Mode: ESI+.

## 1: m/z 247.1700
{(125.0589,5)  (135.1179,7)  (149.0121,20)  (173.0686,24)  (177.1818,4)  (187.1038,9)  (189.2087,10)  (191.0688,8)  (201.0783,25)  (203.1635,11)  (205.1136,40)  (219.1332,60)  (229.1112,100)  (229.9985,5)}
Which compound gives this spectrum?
Tentative composition C16H23O2+. This scan alone may not settle the call. Some main peaks are unassigned, so the spectrum may be mixed. It comes off at 399 s.

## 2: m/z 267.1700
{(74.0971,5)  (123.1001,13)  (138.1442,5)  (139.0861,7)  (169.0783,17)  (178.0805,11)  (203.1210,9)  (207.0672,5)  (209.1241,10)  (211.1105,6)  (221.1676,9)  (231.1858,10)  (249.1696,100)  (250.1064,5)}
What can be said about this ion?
Tentative composition C14H23N2O3+. This scan alone may not settle the call. Some main peaks are unassigned, so the spectrum may be mixed. It comes off at 400 s.

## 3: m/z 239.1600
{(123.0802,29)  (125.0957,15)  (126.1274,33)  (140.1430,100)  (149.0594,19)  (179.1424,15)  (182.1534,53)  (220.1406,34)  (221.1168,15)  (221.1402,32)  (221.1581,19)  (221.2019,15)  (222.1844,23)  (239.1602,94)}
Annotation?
Formula: undetermined. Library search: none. It comes off at 400 s.

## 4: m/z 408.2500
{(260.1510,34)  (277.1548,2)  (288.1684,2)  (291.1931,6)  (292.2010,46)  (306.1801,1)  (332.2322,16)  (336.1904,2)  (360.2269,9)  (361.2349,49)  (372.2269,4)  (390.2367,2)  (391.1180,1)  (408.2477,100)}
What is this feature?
Formula candidates: C19H39NO6P+ (score 0.45, explains 92%). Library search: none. It comes off at 401 s.

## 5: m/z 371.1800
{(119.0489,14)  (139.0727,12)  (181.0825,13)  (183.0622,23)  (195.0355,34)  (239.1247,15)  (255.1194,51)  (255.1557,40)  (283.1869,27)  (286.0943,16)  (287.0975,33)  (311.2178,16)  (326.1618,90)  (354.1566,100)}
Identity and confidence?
Reads as metal adduct ion. It comes off at 402 s.

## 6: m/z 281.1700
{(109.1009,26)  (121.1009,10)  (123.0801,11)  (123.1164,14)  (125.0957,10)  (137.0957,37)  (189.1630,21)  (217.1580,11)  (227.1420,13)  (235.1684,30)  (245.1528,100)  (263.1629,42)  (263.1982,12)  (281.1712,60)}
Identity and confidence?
By mass alone: 123.1164 C9H15+, 121.1009 C9H13+, 109.1009 C8H13+. Formula: undetermined. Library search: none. It comes off at 404 s.

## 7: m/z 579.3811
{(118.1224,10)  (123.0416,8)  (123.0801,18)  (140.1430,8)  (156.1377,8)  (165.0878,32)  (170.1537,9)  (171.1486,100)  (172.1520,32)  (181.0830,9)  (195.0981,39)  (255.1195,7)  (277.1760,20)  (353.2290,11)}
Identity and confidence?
By mass alone: 140.1430 C9H18N+, 118.1224 C6H16NO+. Formula: undetermined. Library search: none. It comes off at 409 s.

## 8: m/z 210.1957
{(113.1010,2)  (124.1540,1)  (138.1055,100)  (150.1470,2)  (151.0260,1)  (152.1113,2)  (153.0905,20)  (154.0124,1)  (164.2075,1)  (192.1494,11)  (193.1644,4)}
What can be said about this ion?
The ion is C12H24N3+. This scan alone may not settle the call. Some main peaks are unassigned, so the spectrum may be mixed. It comes off at 417 s.

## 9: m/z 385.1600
{(91.0540,8)[C7H7+]  (95.0489,5)[C6H7O+]  (105.0694,2)  (111.0438,2)  (113.0592,4)  (119.0488,100)[C8H7O+]  (121.0643,3)  (129.0542,3)  (137.0593,3)  (249.1116,3)  (253.1395,1)  (255.1191,2)  (265.1064,2)  (315.1496,1)}
Which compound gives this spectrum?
Ion C22H25O6+, likely [M+H]+ of C22H24O6; structure open. Class: Benzene and substituted derivatives. It comes off at 417 s.
Candidates for C22H24O6 [M+H]+, with the chance of each: COC1CC(OC(=O)c2ccc(C)cc2)C(COC(=O)c2ccc(C)cc2)O1 18%; COC1CC(OC(=O)c2ccc(C)cc2)C(OC(=O)c2ccc(C)cc2)CO1 4%; something else 78%

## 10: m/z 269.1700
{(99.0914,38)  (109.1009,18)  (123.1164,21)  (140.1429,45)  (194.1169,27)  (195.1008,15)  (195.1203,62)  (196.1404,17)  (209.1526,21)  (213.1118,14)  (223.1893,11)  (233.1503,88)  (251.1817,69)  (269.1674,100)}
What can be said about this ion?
Neutral losses: 2 H2O to 233.1503. Formula: undetermined. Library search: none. It comes off at 418 s.

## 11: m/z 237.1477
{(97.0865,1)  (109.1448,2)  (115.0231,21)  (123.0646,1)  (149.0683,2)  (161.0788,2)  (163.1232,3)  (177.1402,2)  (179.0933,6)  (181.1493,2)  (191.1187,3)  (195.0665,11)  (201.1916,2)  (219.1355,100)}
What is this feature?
The ion is C14H21O3+. This scan alone may not settle the call. It comes off at 420 s.

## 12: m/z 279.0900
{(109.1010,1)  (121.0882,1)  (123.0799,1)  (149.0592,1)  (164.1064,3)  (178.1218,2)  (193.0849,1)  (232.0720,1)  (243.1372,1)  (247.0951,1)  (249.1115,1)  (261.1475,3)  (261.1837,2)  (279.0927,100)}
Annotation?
Reads as calcium adduct ion (CaC10H22NO3Cl+). It comes off at 425 s.

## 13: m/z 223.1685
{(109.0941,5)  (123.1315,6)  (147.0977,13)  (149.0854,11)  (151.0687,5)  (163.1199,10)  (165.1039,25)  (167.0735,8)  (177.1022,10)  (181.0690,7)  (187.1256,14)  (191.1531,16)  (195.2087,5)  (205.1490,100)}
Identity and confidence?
Tentative composition C14H23O2+. This scan alone may not settle the call. Some main peaks are unassigned, so the spectrum may be mixed. It comes off at 426 s.

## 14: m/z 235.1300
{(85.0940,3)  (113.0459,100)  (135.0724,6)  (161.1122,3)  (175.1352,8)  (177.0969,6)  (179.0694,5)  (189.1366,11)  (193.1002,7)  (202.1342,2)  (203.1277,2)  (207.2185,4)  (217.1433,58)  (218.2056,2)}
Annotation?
Tentative composition C14H19O3+. This scan alone may not settle the call. Some main peaks are unassigned, so the spectrum may be mixed. It comes off at 426 s.

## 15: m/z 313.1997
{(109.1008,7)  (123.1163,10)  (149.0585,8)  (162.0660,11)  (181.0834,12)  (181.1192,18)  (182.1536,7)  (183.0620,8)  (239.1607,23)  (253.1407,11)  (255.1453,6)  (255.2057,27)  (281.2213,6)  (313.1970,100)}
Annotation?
By mass alone: 123.1163 C9H15+, 109.1008 C8H13+. Formula: undetermined. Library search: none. It comes off at 429 s.

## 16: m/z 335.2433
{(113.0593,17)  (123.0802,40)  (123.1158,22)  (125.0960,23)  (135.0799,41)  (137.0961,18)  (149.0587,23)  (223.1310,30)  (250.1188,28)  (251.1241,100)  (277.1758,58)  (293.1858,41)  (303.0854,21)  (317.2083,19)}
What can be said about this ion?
Formula: undetermined. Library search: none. It comes off at 432 s.

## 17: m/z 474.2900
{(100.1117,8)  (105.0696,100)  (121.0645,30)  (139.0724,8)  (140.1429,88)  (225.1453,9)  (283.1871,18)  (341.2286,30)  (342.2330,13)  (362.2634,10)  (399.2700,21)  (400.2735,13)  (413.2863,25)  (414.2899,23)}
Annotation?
By mass alone: 140.1429 C9H18N+, 105.0696 C8H9+, 100.1117 C6H14N+. Formula: undetermined. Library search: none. It comes off at 434 s.

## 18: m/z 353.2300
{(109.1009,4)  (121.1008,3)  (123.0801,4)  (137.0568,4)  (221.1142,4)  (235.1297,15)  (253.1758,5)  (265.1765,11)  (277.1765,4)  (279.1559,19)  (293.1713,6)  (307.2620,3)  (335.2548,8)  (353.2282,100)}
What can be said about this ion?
Tentative composition C20H33O5+. This spectrum alone may not be enough to confirm it. It comes off at 444 s.

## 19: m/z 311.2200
{(95.0853,14)[C7H11+]  (109.1009,22)[C8H13+]  (111.0801,13)[C7H11O+]  (119.0488,23)[C8H7O+]  (121.1008,14)[C9H13+]  (123.1164,32)[C9H15+]  (165.0884,13)  (167.1060,22)[C10H15O2+]  (195.1373,18)[C12H19O2+]  (251.1993,26)[C16H27O2+]  (278.1796,28)  (293.1018,55)  (293.2091,23)[C18H29O3+]  (311.2191,100)[C18H31O4+ precursor]}
Which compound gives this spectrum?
The ion is C18H31O4+. It comes off at 444 s.

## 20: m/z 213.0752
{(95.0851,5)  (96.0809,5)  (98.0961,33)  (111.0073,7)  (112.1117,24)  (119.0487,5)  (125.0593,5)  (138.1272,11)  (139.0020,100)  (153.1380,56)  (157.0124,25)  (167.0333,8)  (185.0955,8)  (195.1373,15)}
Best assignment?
Tentative composition C10H13O5+. This spectrum alone may not be enough to confirm it. It comes off at 447 s.

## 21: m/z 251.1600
{(109.1008,17)[C8H13+]  (121.1009,19)[C9H13+]  (123.0801,68)[C8H11O+]  (123.1164,17)[C9H15+]  (147.1165,17)[C11H15+]  (149.0592,100)[C9H9O2+]  (153.0906,20)[C9H13O2+]  (159.1164,18)[C12H15+]  (167.0698,29)[C9H11O3+]  (187.1473,18)[C14H19+]  (191.1424,23)[C13H19O+]  (195.1006,18)[C11H15O3+]  (233.1528,61)[C15H21O2+]  (251.1628,100)[C15H23O3+ precursor]}
What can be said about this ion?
Tentative composition C15H23O3+. It comes off at 448 s.

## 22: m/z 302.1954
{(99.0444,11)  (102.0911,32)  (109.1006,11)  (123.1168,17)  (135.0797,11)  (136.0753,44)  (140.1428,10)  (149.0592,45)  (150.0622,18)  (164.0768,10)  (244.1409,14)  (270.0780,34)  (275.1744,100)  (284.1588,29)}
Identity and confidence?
Neutral losses: C6H10O5 to 140.1428. By mass alone: 140.1428 C9H18N+, 123.1168 C9H15+, 109.1006 C8H13+, 99.0444 C5H7O2+. Formula: undetermined. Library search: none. It comes off at 449 s.

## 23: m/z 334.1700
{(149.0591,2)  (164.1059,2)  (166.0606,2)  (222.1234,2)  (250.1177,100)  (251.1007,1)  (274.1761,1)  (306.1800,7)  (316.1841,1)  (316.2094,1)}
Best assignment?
Formula: undetermined. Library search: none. It comes off at 451 s.

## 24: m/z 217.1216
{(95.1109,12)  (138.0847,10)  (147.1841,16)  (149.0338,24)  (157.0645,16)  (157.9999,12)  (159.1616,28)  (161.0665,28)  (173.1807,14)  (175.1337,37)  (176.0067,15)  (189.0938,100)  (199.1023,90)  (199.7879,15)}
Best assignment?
The ion is C14H17O2+. This scan alone may not settle the call. Some main peaks are unassigned, so the spectrum may be mixed. It comes off at 453 s.

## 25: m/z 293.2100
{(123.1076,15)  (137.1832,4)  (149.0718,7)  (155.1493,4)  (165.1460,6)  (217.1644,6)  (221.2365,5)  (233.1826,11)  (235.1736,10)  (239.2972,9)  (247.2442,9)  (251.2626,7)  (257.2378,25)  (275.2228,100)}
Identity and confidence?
The ion is C18H29O3+. This scan alone may not settle the call. Some main peaks are unassigned, so the spectrum may be mixed. It comes off at 453 s.

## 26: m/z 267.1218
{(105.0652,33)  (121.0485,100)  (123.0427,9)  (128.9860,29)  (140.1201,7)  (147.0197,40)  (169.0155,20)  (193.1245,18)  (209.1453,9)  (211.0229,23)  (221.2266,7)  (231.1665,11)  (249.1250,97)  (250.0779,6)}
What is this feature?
The ion is C14H19O5+. This scan alone may not settle the call. Some main peaks are unassigned, so the spectrum may be mixed. It comes off at 463 s.

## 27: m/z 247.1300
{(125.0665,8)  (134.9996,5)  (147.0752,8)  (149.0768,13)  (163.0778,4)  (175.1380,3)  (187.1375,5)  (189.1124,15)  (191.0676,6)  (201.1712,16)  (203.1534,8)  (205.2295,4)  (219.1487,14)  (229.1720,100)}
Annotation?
The ion is C13H20NaO3+. Another ion of the same compound would help confirm this. Some main peaks are unassigned, so the spectrum may be mixed. It comes off at 464 s.

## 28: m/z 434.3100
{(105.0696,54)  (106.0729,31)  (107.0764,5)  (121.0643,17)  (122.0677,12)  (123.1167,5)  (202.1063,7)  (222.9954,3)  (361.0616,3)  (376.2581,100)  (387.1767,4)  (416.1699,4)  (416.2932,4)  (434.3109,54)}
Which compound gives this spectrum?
By mass alone: 105.0696 C8H9+. Formula: undetermined. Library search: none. It comes off at 466 s.

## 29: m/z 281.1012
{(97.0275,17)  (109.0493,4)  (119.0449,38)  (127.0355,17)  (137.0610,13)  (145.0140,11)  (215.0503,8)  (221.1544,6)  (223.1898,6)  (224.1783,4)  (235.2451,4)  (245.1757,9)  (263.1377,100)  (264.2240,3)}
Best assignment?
The ion is C14H17O6+. This scan alone may not settle the call. Some main peaks are unassigned, so the spectrum may be mixed. It comes off at 467 s.

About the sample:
Organism or sample type: Homo sapiens
Instrument: LTQ Orbitrap Velos
Preparation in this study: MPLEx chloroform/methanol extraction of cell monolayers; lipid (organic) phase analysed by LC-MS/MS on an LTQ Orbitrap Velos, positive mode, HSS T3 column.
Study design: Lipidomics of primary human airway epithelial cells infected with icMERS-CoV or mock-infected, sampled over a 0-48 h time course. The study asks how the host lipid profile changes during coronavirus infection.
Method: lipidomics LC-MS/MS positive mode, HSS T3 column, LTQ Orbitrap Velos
Treatment: mock infection
Material: primary human airway epithelial cells
Time: 36 h
Title: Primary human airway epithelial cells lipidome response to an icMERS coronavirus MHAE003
